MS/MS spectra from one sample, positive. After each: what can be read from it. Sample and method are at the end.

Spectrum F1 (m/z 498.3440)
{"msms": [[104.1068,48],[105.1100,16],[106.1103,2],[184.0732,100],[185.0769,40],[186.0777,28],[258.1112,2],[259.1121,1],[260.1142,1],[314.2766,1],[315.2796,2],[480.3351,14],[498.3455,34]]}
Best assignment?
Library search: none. No formula scored well. Precursor loses H2O to 480.3351. Fragments with one fitting formula: 104.1068 C5H14NO+. Possible markers: 104.1068 (choline). Eluted at 7.7 min.

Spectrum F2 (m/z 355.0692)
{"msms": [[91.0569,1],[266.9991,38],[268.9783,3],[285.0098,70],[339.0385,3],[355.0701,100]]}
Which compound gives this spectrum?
Likely siloxane background ion. Eluted at 7.9 min.

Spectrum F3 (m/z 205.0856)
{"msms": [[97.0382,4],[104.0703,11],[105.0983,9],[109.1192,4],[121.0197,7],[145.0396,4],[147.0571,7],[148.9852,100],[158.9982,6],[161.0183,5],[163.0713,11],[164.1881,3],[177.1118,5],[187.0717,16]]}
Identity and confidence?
Best ion formula, uncertain: C12H13O3+. A better scan would help confirm this. Some main peaks are unassigned, so the spectrum may be mixed. Eluted at 8.5 min.

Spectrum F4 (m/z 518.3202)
{"msms": [[104.1068,41,"C5H14NO+"],[146.9818,7,"C2H5NaO4P+"],[313.2738,5,"C19H37O3+"],[459.2481,100,"C21H41NaO7P+ (C3H9N lost)"],[518.3222,10,"C24H50NNaO7P+ precursor"]]}
Best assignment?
Likely the lipid LPC 16:0 (C24H50NO7P, [M+Na]+). Eluted at 7.5 min.

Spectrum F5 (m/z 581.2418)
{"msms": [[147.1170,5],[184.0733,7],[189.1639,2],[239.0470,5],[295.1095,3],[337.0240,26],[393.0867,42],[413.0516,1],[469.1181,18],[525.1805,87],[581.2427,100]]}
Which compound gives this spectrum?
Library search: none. Formula candidates: C29H43O8P2+, score 0.29. Precursor loses C4H8 to 525.1805. Fragments with one fitting formula: 147.1170 C11H15+. Eluted at 8.1 min.

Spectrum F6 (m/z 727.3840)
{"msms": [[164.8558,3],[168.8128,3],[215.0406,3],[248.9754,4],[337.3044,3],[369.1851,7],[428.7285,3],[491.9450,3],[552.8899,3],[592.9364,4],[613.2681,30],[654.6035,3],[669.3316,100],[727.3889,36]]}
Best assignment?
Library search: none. No formula scored well. Eluted at 8.3 min.

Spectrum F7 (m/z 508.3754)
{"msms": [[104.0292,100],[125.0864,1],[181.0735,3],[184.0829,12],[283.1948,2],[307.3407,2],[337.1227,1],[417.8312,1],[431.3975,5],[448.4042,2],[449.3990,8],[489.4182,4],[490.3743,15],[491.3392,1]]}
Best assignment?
Best ion formula, uncertain: C26H55NO6P+. Some main peaks are unassigned, so the spectrum may be mixed. Eluted at 8.4 min.

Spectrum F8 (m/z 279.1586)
{"msms": [[95.0853,7,"C7H11+ (C9H12O4 lost)"],[109.1008,3],[121.1013,1],[123.1171,5,"C9H15+ (C7H8O4 lost)"],[125.0607,1],[137.1326,2],[149.0233,100,"C8H5O3+ (C8H18O lost)"],[149.1327,2],[181.1221,2],[191.1412,1],[195.1386,2],[223.1671,1],[261.2189,2]]}
Annotation?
[M+H]+ of C16H22O4; a weak lead is Dibutyl phthalate, CCCCOC(=O)c1ccccc1C(=O)OCCCC or something close to it. Likely class: Benzene and substituted derivatives. Eluted at 8.4 min.
Possible structures for C16H22O4 [M+H]+ (probability): 51% Dibutyl phthalate, CCCCOC(=O)c1ccccc1C(=O)OCCCC; 7% Diisobutyl phthalate, CC(C)COC(=O)c1ccccc1C(=O)OCC(C)C; 5% MEHP, CCCCC(CC)COC(=O)c1ccccc1C(=O)O; 37% none of these

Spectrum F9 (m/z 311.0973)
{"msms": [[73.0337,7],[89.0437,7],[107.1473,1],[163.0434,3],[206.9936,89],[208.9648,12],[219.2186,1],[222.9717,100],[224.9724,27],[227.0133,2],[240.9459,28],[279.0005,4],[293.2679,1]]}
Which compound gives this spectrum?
Likely siloxane background ion. A better scan would help confirm this. Eluted at 8.2 min.

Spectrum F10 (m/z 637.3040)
{"msms": [[147.1169,1],[239.0466,1],[337.0238,6,"C11H15O8P2+"],[393.0866,15,"C15H23O8P2+"],[469.1182,4],[525.1804,34,"C25H35O8P2+ (C8H16 lost)"],[581.2431,100,"C29H43O8P2+ (C4H8 lost)"],[637.3061,15,"C33H51O8P2+ precursor"]]}
What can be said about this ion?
Best ion formula, uncertain: C33H51O8P2+. Another ion of the same compound would help confirm this. Eluted at 8.0 min.

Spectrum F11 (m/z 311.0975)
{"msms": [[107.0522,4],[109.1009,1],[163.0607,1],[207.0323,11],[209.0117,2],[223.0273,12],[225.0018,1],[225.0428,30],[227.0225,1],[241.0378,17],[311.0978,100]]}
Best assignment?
Likely siloxane background ion. Eluted at 8.5 min.

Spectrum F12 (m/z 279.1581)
{"msms": [[95.0850,3],[109.1005,1],[123.1164,2],[149.0232,100,"C8H5O3+ (C8H18O lost)"]]}
Which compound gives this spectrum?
[M+H]+ of C16H22O4; a weak lead is Dibutyl phthalate, CCCCOC(=O)c1ccccc1C(=O)OCCCC or something close to it. Likely class: Benzene and substituted derivatives. Eluted at 7.6 min.
Possible structures for C16H22O4 [M+H]+ (probability): 52% Dibutyl phthalate, CCCCOC(=O)c1ccccc1C(=O)OCCCC; 7% Diisobutyl phthalate, CC(C)COC(=O)c1ccccc1C(=O)OCC(C)C; 5% MEHP, CCCCC(CC)COC(=O)c1ccccc1C(=O)O; 36% none of these

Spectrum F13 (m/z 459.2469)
{"msms": [[95.0852,1],[109.1013,1],[146.9818,40,"C2H5NaO4P+"],[176.9921,1],[239.2368,1],[257.2472,1],[313.2737,32,"C19H37O3+ (C2H4NaO4P lost)"],[335.2569,1],[415.2215,5,"C19H37NaO6P+ (C2H4O lost)"],[459.2482,100,"C21H41NaO7P+ precursor"]]}
What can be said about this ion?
[M+Na]+ of C21H41O7P; a weak lead is C=COP(=O)(O)OCC(O)COC(=O)CCCCCCCCCCCCCCC or something close to it. Eluted at 7.6 min.
Possible structures for C21H41O7P [M+Na]+ (probability): 25% C=COP(=O)(O)OCC(O)COC(=O)CCCCCCCCCCCCCCC; 10% CCCCCCCCCCCCCCCC(=O)OCC(O)COP1(=O)OCCO1 (in silico); 65% none of these

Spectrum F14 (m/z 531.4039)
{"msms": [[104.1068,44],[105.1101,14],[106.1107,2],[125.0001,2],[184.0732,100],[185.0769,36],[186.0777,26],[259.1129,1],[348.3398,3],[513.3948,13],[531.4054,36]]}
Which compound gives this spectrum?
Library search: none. No formula scored well. Precursor loses H2O to 513.3948. Fragments with one fitting formula: 104.1068 C5H14NO+. Possible markers: 104.1068 (choline). Eluted at 7.7 min.

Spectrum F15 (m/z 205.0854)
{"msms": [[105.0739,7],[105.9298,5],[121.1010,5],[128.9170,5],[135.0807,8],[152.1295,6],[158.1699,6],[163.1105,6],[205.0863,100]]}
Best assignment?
Best ion formula, uncertain: C12H13O3+. Eluted at 7.3 min.

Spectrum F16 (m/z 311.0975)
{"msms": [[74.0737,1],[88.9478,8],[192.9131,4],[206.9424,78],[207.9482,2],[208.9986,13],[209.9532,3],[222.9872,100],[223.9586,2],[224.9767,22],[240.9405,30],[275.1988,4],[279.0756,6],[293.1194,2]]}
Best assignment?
Likely siloxane background ion. A better scan would help confirm this. Eluted at 8.3 min.

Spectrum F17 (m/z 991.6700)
{"msms": [[478.2722,19,"C26H41NO5P+"],[496.2708,100],[497.2178,2],[510.2739,7,"C23H46NO7P2+"],[599.3204,28],[932.4854,1]]}
Which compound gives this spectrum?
Ion formula C48H101N2O14P2+; adduct and structure open. A better scan would help confirm this. Eluted at 7.5 min.

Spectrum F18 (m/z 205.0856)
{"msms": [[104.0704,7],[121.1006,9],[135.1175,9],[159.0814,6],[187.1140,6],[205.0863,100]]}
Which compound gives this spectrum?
Best ion formula, uncertain: C12H13O3+. A better scan would help confirm this. Eluted at 8.5 min.

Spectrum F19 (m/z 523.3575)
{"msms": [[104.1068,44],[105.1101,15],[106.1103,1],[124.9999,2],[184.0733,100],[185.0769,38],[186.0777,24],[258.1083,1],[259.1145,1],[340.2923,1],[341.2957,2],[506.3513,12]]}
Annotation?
Ion formula C26H53NO7P+; adduct and structure open. The selected precursor is its M+1 isotope peak. Eluted at 7.7 min.

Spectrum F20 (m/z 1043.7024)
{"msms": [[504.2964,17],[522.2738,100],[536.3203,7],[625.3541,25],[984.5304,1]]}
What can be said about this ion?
Ion formula C52H105N2O14P2+; adduct and structure open. A better scan would help confirm this. Some main peaks are unassigned, so the spectrum may be mixed. Eluted at 7.8 min.

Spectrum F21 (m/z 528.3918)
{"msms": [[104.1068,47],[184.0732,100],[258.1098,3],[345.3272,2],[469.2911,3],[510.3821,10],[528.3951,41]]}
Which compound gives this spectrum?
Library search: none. Formula candidates: C28H55N3O4P+, score 0.12; C29H55ClN3O3+, score 0.09. Precursor loses H2O to 510.3821. Fragments with one fitting formula: 104.1068 C5H14NO+. Possible markers: 104.1068 (choline). Eluted at 7.7 min.

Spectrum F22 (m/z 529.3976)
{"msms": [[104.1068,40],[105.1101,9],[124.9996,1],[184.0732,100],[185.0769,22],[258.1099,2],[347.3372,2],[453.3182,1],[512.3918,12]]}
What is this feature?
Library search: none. Formula candidates: C25H58N2O7P+, score 0.15. Fragments with one fitting formula: 104.1068 C5H14NO+. Possible markers: 104.1068 (choline). Eluted at 7.8 min.

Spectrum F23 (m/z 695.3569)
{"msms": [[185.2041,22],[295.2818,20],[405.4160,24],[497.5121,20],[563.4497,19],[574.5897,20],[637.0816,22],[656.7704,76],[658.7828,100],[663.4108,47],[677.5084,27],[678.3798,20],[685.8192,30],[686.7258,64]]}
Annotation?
Best ion formula, uncertain: C35H57N2O8P2+. Another ion of the same compound would help confirm this. Some main peaks are unassigned, so the spectrum may be mixed. Eluted at 8.0 min.

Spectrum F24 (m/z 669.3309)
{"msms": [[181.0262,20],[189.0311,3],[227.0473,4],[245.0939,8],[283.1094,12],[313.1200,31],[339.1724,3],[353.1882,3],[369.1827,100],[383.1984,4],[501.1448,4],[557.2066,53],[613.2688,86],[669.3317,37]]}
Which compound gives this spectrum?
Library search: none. Formula candidates: C34H55O9P2+, score 0.17. Precursor loses C4H8 to 613.2688. Eluted at 8.3 min.

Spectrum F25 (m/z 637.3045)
{"msms": [[147.1169,1],[239.0468,1],[337.0240,6,"C11H15O8P2+"],[393.0866,16,"C15H23O8P2+"],[469.1185,3],[525.1805,34,"C25H35O8P2+ (C8H16 lost)"],[581.2432,100,"C29H43O8P2+ (C4H8 lost)"],[637.3062,15,"C33H51O8P2+ precursor"]]}
Best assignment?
Best ion formula, uncertain: C33H51O8P2+. Another ion of the same compound would help confirm this. Eluted at 8.1 min.

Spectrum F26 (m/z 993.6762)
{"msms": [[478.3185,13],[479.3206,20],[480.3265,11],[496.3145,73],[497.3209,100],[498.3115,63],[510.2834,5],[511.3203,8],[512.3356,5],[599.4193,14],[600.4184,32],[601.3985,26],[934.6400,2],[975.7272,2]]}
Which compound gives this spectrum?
Best ion formula, uncertain: C48H101N2O14P2+. The selected precursor is its M+2 isotope peak. Eluted at 7.5 min.

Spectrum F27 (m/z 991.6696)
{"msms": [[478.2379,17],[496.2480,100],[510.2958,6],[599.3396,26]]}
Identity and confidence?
Ion formula C48H101N2O14P2+; adduct and structure open. A better scan would help confirm this. Eluted at 7.6 min.

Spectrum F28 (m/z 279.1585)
{"msms": [[95.0853,5,"C7H11+ (C9H12O4 lost)"],[109.1010,3],[123.1172,3],[128.1569,1],[137.1324,2],[149.0232,100,"C8H5O3+ (C8H18O lost)"],[151.1487,2],[173.1304,1],[209.1536,2],[255.2782,1],[256.1757,1],[261.2218,3],[279.1555,2]]}
Annotation?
[M+H]+ of C16H22O4; a weak lead is Dibutyl phthalate, CCCCOC(=O)c1ccccc1C(=O)OCCCC or something close to it. Likely class: Benzene and substituted derivatives. Eluted at 8.6 min.
Possible structures for C16H22O4 [M+H]+ (probability): 52% Dibutyl phthalate, CCCCOC(=O)c1ccccc1C(=O)OCCCC; 7% Diisobutyl phthalate, CC(C)COC(=O)c1ccccc1C(=O)OCC(C)C; 5% MEHP, CCCCC(CC)COC(=O)c1ccccc1C(=O)O; 36% none of these

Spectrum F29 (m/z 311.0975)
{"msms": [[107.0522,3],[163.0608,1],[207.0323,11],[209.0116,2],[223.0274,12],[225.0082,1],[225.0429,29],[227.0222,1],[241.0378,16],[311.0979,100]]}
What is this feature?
Likely siloxane background ion. Eluted at 8.3 min.

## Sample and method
Instrument: LTQ Velos ETD
Method: LC-MS/MS lipidomics positive mode
Run type: pooled QC
Dataset: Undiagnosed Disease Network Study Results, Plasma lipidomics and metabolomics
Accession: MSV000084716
